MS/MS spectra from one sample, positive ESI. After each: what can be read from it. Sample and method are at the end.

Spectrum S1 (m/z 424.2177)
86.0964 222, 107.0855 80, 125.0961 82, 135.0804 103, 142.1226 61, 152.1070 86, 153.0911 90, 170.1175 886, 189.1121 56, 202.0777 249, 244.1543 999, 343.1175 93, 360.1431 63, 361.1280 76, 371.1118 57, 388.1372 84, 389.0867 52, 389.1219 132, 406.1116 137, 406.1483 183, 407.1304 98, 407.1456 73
Ranked ion formulas (unconfirmed): C18H34NO10+ 0.36. Neutral losses: C6H12O6 to 244.1543. Fragments with one fitting formula: 170.1175 C9H16NO2+, 153.0911 C9H13O2+, 152.1070 C9H14NO+, 142.1226 C8H16NO+, 135.0804 C9H11O+, 125.0961 C8H13O+, 107.0855 C8H11+, 86.0964 C5H12N+. Commonly read as 86.0964 (leucine or isoleucine immonium), though other structures fit. Retention time: 3.2 min.

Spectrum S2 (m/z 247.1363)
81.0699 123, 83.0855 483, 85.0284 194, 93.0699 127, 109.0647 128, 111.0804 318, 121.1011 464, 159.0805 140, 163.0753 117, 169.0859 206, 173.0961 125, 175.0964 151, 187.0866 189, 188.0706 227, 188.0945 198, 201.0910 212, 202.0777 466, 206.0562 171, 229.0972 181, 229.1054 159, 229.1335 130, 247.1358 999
Fragments with one fitting formula: 111.0804 C7H11O+, 85.0284 C4H5O2+, 83.0855 C6H11+, 81.0699 C6H9+. Retention time: 2.9 min.

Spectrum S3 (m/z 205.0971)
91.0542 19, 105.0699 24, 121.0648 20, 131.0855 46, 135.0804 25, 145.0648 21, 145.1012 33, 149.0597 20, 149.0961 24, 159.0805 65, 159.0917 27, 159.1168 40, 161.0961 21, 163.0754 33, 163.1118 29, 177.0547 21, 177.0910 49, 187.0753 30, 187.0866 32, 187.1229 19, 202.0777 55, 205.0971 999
Ion formula probably C11H13N2O2+. Retention time: 2.9 min.
Annotated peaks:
- 91.0542: C7H7+ loss of C4H6N2O2
- 105.0699: C8H9+ loss of C3H4N2O2
- 121.0648: C8H9O+ loss of C3H4N2O
- 131.0855: C10H11+ loss of CH2N2O2
- 135.0804: C9H11O+ loss of C2H2N2O
- 145.0648: C10H9O+ loss of CH4N2O
- 149.0597: C9H9O2+ loss of C2H4N2
- 149.0961: C10H13O+ loss of CN2O
- 159.0917: C10H11N2+ loss of CH2O2
- 163.0754: C10H11O2+ loss of CH2N2
- 187.0866: C11H11N2O+ loss of H2O
- 205.0971: C11H13N2O2+ (precursor)

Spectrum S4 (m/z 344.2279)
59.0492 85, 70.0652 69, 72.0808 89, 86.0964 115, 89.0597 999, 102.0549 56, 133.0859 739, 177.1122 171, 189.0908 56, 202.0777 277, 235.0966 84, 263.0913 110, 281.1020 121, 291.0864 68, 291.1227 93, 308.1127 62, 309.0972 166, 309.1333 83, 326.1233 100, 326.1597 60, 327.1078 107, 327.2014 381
Likely heptaethylene glycol, OCCOCCOCCOCCOCCOCCOCCO or a close isomer (C14H30O8, [M+NH4]+). Retention time: 3.0 min.
Possible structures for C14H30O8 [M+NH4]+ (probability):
- heptaethylene glycol, OCCOCCOCCOCCOCCOCCOCCO, p=0.14
- none of these, p=0.86
Annotated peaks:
- 59.0492: C3H7O+
- 89.0597: C4H9O2+
- 133.0859: C6H13O3+
- 177.1122: C8H17O4+ loss of C6H17NO4
- 189.0908: C12H13O2+ loss of C2H21NO6
- 327.2014: C14H31O8+ loss of NH3

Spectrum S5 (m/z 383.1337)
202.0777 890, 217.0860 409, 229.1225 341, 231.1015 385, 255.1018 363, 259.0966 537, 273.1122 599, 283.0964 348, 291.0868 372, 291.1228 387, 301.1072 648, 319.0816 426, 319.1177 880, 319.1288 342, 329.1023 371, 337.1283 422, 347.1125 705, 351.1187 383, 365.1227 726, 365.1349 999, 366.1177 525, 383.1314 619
Ion C18H23O9+, likely [M+H]+ of C18H22O9; structure open. Retention time: 3.0 min.
Annotated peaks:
- 217.0860: C13H13O3+ loss of C5H10O6
- 229.1225: C15H17O2+ loss of C3H6O7
- 231.1015: C14H15O3+ loss of C4H8O6
- 255.1018: C16H15O3+ loss of C2H8O6
- 259.0966: C15H15O4+ loss of C3H8O5
- 273.1122: C16H17O4+ loss of C2H6O5
- 283.0964: C17H15O4+ loss of CH8O5
- 291.0868: C15H15O6+ loss of C3H8O3
- 291.1228: C16H19O5+ loss of C2H4O4
- 301.1072: C17H17O5+ loss of CH6O4
- 319.0816: C16H15O7+ loss of C2H8O2
- 319.1177: C17H19O6+ loss of CH2O2 + H2O
- 329.1023: C18H17O6+ loss of 3 H2O
- 337.1283: C17H21O7+ loss of CH2O2
- 347.1125: C18H19O7+ loss of 2 H2O
- 365.1227: C18H21O8+ loss of H2O
- 383.1314: C18H23O9+ (precursor)

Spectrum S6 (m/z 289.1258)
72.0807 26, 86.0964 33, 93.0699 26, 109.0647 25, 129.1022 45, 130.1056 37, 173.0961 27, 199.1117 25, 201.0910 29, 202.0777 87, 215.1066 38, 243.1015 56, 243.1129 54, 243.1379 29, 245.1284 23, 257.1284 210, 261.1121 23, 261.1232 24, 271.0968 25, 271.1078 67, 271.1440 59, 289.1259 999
Fragments with one fitting formula: 129.1022 C6H13N2O+, 109.0647 C7H9O+, 93.0699 C7H9+, 86.0964 C5H12N+, 72.0807 C4H10N+. Commonly read as 86.0964 (leucine or isoleucine immonium), though other structures fit. Retention time: 3.1 min.

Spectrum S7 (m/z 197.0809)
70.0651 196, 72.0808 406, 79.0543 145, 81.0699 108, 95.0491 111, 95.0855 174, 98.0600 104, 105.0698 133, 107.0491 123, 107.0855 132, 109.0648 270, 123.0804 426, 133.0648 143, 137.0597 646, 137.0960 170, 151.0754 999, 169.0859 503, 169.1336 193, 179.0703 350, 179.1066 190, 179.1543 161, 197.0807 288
Neutral losses: H2O to 179.0703, CO to 169.0859, CH2O2 to 151.0754, C2H4O2 to 137.0597. Fragments with one fitting formula: 169.0859 C9H13O3+, 151.0754 C9H11O2+, 137.0597 C8H9O2+, 109.0648 C7H9O+, 107.0855 C8H11+, 107.0491 C7H7O+, 105.0698 C8H9+, 95.0855 C7H11+, 95.0491 C6H7O+, 81.0699 C6H9+, 79.0543 C6H7+. Retention time: 2.9 min.

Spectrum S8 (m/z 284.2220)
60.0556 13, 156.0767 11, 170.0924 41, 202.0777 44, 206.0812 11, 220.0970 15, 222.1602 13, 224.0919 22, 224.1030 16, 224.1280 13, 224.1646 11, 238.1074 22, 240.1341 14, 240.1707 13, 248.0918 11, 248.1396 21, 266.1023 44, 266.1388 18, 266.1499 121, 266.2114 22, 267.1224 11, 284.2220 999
Neutral losses: H2O to 266.2114. Retention time: 3.2 min.

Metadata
MS platform: Orbitrap Exploris 120
Preparation in this study: Positive mode LC-MS/MS on an Orbitrap Exploris 120, data-dependent MS2 acquisition.
Method: positive mode, MS2, Orbitrap Exploris 120
Material: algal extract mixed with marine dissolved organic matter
Study: DOM Interlab LCMS Study - Lab 19
Tags: Marine DOM, Algal Extract, Interlab LCMS Study
